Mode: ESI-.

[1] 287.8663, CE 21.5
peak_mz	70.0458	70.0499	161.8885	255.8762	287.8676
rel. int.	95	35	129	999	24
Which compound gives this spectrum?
Reads as inorganic or metal-containing ion. RT 32.2 min.

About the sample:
Source: Solanum lycopersicum
Mass spectrometer: Thermo Q Exactive Plus Orbitrap
Sample: strain: Moneymaker; treatment: control (no waterlogging); material: roots; method: C30 reversed phase, negative mode; extract: isopropanol/chloroform/methanol lipid extraction
Dataset: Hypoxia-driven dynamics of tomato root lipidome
